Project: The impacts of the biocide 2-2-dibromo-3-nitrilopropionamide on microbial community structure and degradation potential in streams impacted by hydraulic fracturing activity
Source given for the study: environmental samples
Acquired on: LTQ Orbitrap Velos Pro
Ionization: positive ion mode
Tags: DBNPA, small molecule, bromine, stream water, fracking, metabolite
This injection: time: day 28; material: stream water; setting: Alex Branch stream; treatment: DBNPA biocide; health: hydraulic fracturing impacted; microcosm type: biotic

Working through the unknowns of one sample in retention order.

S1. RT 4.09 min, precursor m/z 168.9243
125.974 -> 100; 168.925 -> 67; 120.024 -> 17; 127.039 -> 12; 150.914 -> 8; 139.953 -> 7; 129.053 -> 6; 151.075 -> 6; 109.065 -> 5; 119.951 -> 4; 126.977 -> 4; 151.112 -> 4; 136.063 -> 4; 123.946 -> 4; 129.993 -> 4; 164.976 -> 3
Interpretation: Reads as iron adduct ion (FeCH5O4S+). This scan alone may not settle the call. Estimated probability 0.68.

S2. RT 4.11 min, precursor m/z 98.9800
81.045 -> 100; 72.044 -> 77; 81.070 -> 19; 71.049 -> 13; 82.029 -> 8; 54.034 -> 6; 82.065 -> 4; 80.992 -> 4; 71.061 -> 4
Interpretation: No formula scored well. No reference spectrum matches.

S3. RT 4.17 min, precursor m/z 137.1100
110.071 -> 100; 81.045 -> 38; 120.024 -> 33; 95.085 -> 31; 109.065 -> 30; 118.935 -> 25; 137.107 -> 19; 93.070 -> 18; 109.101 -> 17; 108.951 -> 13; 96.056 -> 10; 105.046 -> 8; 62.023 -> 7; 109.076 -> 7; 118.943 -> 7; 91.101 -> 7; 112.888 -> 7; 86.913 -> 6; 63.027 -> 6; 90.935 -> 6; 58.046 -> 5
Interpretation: C8H13N2+; most likely C8H12N2 as [M+H]+. No structure assigned. Some main peaks are unassigned, so the spectrum may be mixed.

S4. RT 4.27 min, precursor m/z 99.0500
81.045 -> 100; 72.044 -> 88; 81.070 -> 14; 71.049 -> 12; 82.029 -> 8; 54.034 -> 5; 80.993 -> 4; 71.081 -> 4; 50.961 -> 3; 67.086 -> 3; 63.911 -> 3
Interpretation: No formula scored well. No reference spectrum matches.

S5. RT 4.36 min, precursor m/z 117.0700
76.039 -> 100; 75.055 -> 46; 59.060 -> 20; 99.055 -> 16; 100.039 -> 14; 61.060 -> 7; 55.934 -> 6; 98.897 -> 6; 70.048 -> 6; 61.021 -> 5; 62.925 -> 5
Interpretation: No formula scored well. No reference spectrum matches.

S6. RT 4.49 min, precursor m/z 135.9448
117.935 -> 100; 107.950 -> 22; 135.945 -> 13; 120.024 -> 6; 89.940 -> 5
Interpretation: Reads as inorganic or metal-containing ion. Estimated probability 0.80.

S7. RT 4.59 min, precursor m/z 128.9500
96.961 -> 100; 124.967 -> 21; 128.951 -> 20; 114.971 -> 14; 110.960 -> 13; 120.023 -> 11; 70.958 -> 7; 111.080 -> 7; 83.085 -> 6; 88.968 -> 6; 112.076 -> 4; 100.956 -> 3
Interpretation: Reads as inorganic or metal-containing ion. Estimated probability 0.80.

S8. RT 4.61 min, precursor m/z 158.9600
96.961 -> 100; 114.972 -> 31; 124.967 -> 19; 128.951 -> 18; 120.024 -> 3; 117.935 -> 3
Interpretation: Reads as inorganic or metal-containing ion. Estimated probability 0.80.

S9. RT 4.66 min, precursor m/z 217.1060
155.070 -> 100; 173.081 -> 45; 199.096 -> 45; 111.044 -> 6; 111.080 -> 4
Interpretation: Tentative composition C10H17O5+. This spectrum alone may not be enough to confirm it. Estimated probability 0.71.
Structure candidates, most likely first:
- bis(2-hydroxyethyl) hexanedioate, O=C(CCCCC(=O)OCCO)OCCO as [M+H-H2O]+: 0.09
- Lactone G (AA-DEG), O=C1CCCCC(=O)OCCOCCO1 as [M+H]+: 0.09
- 6-[2-(2-hydroxyethoxy)ethoxy]-6-oxohexanoic acid, O=C(O)CCCCC(=O)OCCOCCO as [M+H-H2O]+: 0.06
- other: 0.76
Peaks:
- 111.044: C6H7O2+
- 111.080: C7H11O+
- 155.070: C8H11O3+
- 173.081: C8H13O4+
- 199.096: C10H15O4+

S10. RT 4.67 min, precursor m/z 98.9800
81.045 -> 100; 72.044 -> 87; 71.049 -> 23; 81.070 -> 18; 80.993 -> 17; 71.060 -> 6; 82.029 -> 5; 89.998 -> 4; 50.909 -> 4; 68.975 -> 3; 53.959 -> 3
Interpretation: No formula scored well. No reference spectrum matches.

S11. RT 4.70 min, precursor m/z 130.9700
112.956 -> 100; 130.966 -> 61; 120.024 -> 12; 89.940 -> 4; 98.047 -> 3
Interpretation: Reads as inorganic or metal-containing ion. Estimated probability 0.80.

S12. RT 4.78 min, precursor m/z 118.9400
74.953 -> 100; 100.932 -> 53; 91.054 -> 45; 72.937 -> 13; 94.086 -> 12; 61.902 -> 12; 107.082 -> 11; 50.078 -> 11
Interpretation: Reads as inorganic or metal-containing ion. Estimated probability 0.80.

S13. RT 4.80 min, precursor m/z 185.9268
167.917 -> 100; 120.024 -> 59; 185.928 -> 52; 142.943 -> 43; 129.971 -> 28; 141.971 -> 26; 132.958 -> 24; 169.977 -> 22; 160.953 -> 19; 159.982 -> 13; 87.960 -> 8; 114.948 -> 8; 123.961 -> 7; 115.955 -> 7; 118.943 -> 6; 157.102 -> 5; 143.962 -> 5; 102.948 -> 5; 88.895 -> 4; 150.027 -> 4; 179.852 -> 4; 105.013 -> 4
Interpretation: Reads as inorganic or metal-containing ion. Estimated probability 0.80.

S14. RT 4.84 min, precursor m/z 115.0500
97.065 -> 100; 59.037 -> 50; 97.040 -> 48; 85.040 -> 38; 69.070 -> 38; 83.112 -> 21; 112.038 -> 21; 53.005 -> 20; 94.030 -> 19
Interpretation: Mass differences fit H2O to 97.040, CH2O to 85.040. Low-mass fragments fit 97.040 C4H5N2O+, 85.040 C3H5N2O+. No formula scored well. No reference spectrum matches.

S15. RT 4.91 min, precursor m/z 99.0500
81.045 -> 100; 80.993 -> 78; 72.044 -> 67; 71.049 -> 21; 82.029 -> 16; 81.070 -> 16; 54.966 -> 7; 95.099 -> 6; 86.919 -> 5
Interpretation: No formula scored well. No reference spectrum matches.
